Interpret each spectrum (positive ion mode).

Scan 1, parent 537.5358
major [>20%]: 282.2799 [C18H36NO+] 299.3055 [C18H39N2O+]
minor [<20%]: 283.2827 281.2950 [C18H37N2+] 300.3087
Assignment: [M+H]+ of C34H68N2O2; a weak lead is N-[2-(hexadecanoylamino)ethyl]hexadecanamide, CCCCCCCCCCCCCCCC(=O)NCCNC(=O)CCCCCCCCCCCCCCC or something close to it. Likely class: Fatty Acyls. Observed at 8.1 min.
Structure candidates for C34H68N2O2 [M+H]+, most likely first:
- N-[2-(hexadecanoylamino)ethyl]hexadecanamide, CCCCCCCCCCCCCCCC(=O)NCCNC(=O)CCCCCCCCCCCCCCC (68%)
- something else (32%)

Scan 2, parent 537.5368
major [>20%]: 282.2799 [C18H36NO+] 283.2835
minor [<20%]: 299.3065 [C18H39N2O+] 281.2957 [C18H37N2+]
Assignment: [M+H]+ of C34H68N2O2; a weak lead is N-[2-(hexadecanoylamino)ethyl]hexadecanamide, CCCCCCCCCCCCCCCC(=O)NCCNC(=O)CCCCCCCCCCCCCCC or something close to it. Likely class: Fatty Acyls. Observed at 8.0 min.
Structure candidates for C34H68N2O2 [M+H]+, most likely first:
- N-[2-(hexadecanoylamino)ethyl]hexadecanamide, CCCCCCCCCCCCCCCC(=O)NCCNC(=O)CCCCCCCCCCCCCCC (68%)
- something else (32%)

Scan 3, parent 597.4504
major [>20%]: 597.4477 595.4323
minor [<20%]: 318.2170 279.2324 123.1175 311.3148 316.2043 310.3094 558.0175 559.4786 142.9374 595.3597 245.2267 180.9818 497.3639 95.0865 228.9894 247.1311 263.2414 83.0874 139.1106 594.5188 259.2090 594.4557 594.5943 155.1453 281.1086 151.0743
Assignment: Tentative composition C33H61N2O7+. A better scan would help confirm this. Observed at 7.8 min.

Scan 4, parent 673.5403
major [>20%]: 357.2798 [C24H37O2+] 358.2835 355.2638 [C24H35O2+]
minor [<20%]: 279.2315 [C18H31O2+] 339.2679 [C24H35O+] 416.3161 163.1487 [C12H19+] 309.2575 [C23H33+] 149.1328 [C11H17+] 135.1167 [C10H15+] 215.1794 [C16H23+] 337.2534 [C24H33O+] 161.1319 [C12H17+] 341.2859 359.2917 356.2674 247.1684 261.1833 323.2713 245.2250 263.2373 [C18H31O+] 275.2019 [C18H27O2+] 311.2720 321.2576 [C24H33+] 175.1476 [C13H19+] 147.1163 [C11H15+] 195.1379 [C12H19O2+] 280.2364
Assignment: Tentative composition C42H73O6+. Observed at 8.3 min.
Structure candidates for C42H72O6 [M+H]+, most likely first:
- CCCCCCC(O)CC=CCCCCCCCC(=O)OC1CCC2(C)C(CCC3C2CC(O)C2(C)C(C(C)CCC(=O)O)CCC32)C1 (in silico) (7%)
- CCCCCCC(O)CC=CCCCCCCCC(=O)OC1CCC2(C)C(C1)CC(O)C1C2CCC2(C)C(C(C)CCC(=O)O)CCC12 (in silico) (4%)
- something else (89%)

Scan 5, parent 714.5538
major [>20%]: 262.2538 [C18H32N+] 280.2641 [C18H34NO+] 516.4767 [C34H62NO2+]
minor [<20%]: 263.2568 534.4838 414.3021 694.5713 415.2985 575.5052 [C37H67O4+] 576.5283 250.2547 142.9393 175.1497 711.5333 695.5735 264.2626 517.4856 413.1993 711.4885 272.2561 696.5461 357.2766 109.1005 [C8H13+] 421.2275 135.1239 255.2130 329.1472
Assignment: Likely formula C40H75NO9 ([M+H]+, ion C40H76NO9+). Likely class: Sphingolipids. A better scan would help confirm this. Observed at 8.2 min.

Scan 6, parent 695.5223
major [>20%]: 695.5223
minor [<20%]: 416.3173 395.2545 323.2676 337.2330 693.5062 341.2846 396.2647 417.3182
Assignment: Tentative composition C42H72NaO6+. A better scan would help confirm this. Observed at 8.3 min.

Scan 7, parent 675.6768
major [>20%]: 536.5402 [C35H70NO2+] 537.5443 673.5006
minor [<20%]: 538.5185 357.2792 338.3425 [C22H44NO+] 356.2650 142.9357 537.4978 607.3976 495.2633 551.3340 641.4660 358.2749 539.5247 639.4441 161.1325 [C12H17+] 518.5226
Assignment: Tentative composition C44H87N2O2+. Observed at 8.0 min.

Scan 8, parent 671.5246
major [>20%]: 355.2636 [C24H35O2+] 309.2579 [C23H33+] 337.2525 [C24H33O+] 356.2673
minor [<20%]: 245.1521 310.2621 357.2765 215.1790 [C16H23+] 338.2552 319.2417 [C24H31+] 227.1458 373.2726 163.1464 246.1558 161.1344 109.0998 669.4601 125.0968 [C8H13O+] 263.2337
Assignment: Likely formula C42H70O6 ([M+H]+, ion C42H71O6+). A better scan would help confirm this. Observed at 8.0 min.

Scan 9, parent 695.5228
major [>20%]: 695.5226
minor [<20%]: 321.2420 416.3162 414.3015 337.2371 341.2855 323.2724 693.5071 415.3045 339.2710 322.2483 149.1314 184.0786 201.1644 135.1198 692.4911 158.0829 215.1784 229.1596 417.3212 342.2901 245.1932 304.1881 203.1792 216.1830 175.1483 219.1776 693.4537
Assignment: Tentative composition C42H72NaO6+. A better scan would help confirm this. Observed at 8.3 min.

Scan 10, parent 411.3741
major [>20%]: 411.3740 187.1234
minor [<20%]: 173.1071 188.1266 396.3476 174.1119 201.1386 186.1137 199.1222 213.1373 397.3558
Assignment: Low-mass fragments fit 173.1071 C11H13N2+. Formula candidates: C28H47N2+, score 0.45. Observed at 8.3 min.

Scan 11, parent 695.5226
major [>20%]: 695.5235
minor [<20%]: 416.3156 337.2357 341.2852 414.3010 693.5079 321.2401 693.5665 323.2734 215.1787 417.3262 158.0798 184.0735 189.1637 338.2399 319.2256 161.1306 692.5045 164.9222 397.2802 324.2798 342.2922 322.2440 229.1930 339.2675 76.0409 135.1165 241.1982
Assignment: Tentative composition C42H72NaO6+. A better scan would help confirm this. Observed at 8.3 min.

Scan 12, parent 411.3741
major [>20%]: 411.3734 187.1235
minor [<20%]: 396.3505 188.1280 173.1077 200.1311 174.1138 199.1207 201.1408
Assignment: Low-mass fragments fit 173.1077 C11H13N2+. Formula candidates: C28H47N2+, score 0.36. Observed at 8.2 min.

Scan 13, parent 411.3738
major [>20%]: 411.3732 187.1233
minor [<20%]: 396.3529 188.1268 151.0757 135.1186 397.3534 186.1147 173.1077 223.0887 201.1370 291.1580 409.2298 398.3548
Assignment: Low-mass fragments fit 173.1077 C11H13N2+. Formula candidates: C28H47N2+, score 0.29. Observed at 8.2 min.

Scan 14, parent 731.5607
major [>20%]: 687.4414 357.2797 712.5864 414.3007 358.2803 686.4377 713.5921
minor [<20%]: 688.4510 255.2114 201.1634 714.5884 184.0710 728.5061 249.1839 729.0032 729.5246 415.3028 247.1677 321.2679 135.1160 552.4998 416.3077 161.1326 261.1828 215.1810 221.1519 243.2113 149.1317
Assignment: Likely formula C48H74O5 ([M+H]+, ion C48H75O5+). Much of the strong signal is not assigned to this ion. Observed at 7.8 min.

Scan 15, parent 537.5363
major [>20%]: 282.2798 [C18H36NO+]
minor [<20%]: 281.2945 [C18H37N2+] 299.3073 [C18H39N2O+] 283.2830 296.2963 [C19H38NO+] 284.2889 300.3114
Assignment: [M+H]+ of C34H68N2O2; a weak lead is N-[2-(hexadecanoylamino)ethyl]hexadecanamide, CCCCCCCCCCCCCCCC(=O)NCCNC(=O)CCCCCCCCCCCCCCC or something close to it. Likely class: Fatty Acyls. Observed at 8.0 min.
Structure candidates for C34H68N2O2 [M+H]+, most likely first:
- N-[2-(hexadecanoylamino)ethyl]hexadecanamide, CCCCCCCCCCCCCCCC(=O)NCCNC(=O)CCCCCCCCCCCCCCC (68%)
- something else (32%)

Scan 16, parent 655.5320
major [>20%]: 357.2794 [C24H37O2+] 358.2806
minor [<20%]: 215.1790 [C16H23+] 391.1971 261.1844 [C17H25O2+] 263.2364 [C18H31O+] 355.2617 527.4800 147.1193 201.1614 175.1496 164.9207 653.4182 653.4680 245.2255 137.1320 [C10H17+] 135.1185 207.1394 149.1318 [C11H17+] 121.1010 [C9H13+]
Assignment: [M+H]+ of C42H70O5; a weak lead is CCCCCC=CCC=CCCCCCCCC(=O)OC1CCC2(C)C(CCC3C2CC(O)C2(C)C(C(C)CCC(=O)O)CCC32)C1 or something close to it. A better scan would help confirm this. Observed at 8.1 min.
Structure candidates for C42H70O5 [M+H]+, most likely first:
- CCCCCC=CCC=CCCCCCCCC(=O)OC1CCC2(C)C(CCC3C2CC(O)C2(C)C(C(C)CCC(=O)O)CCC32)C1 (38%)
- something else (62%)

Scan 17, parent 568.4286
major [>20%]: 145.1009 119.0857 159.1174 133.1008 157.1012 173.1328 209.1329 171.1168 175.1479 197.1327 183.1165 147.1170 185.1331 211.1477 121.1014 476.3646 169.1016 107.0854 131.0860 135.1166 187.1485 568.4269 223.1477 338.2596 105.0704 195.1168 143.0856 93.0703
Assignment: Low-mass fragments fit 173.1328 C13H17+, 171.1168 C13H15+, 169.1016 C13H13+, 159.1174 C12H15+, 157.1012 C12H13+, 147.1170 C11H15+, 145.1009 C11H13+, 143.0856 C11H11+, 135.1166 C10H15+, 133.1008 C10H13+, 131.0860 C10H11+, 121.1014 C9H13+, 119.0857 C9H11+, 107.0854 C8H11+, 105.0704 C8H9+, 93.0703 C7H9+. Formula candidates: C36H59NO2P+, score 0.14. Observed at 7.9 min.

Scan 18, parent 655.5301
major [>20%]: 357.2792 [C24H37O2+]
minor [<20%]: 355.2622 [C24H35O2+] 337.2515 358.2828 247.1695 [C16H23O2+] 265.2524 [C18H33O+] 215.1781 376.2596 163.1487 [C12H19+] 309.2543 149.1346 653.4786 121.1009 [C9H13+] 283.2629 [C18H35O2+] 147.1170 [C11H15+] 285.2621 109.1016 [C8H13+] 391.2018 261.1851 [C17H25O2+] 161.1326 [C12H17+] 621.4496 164.9220 175.1492 [C13H19+] 245.1549 [C16H21O2+] 203.1798 [C15H23+] 135.1164 [C10H15+] 275.2039 414.2958
Assignment: [M+H]+ of C42H70O5; a weak lead is CCCCCC=CCC=CCCCCCCCC(=O)OC1CCC2(C)C(CCC3C2CC(O)C2(C)C(C(C)CCC(=O)O)CCC32)C1 or something close to it. Likely class: Steroids and steroid derivatives. Observed at 8.4 min.
Structure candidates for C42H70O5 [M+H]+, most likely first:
- CCCCCC=CCC=CCCCCCCCC(=O)OC1CCC2(C)C(CCC3C2CC(O)C2(C)C(C(C)CCC(=O)O)CCC32)C1 (40%)
- something else (60%)

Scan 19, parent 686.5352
major [>20%]: 294.2442 [C18H32NO2+] 668.5248 [C42H70NO5+ loss of H2O] 357.2808 312.2543 [C18H34NO3+] 669.5266
minor [<20%]: 358.2855 295.2454 142.1590 683.4781 215.1814 164.9207 275.1974 683.5376 182.1555 339.2714 161.1291 229.1985 261.1935 193.1210 684.4907 313.2584 109.1013 [C8H13+] 684.5844 222.8796 152.1072 [C9H14NO+] 247.1723 133.1031 311.2690
Assignment: Tentative composition C42H72NO6+. A better scan would help confirm this. Observed at 8.2 min.
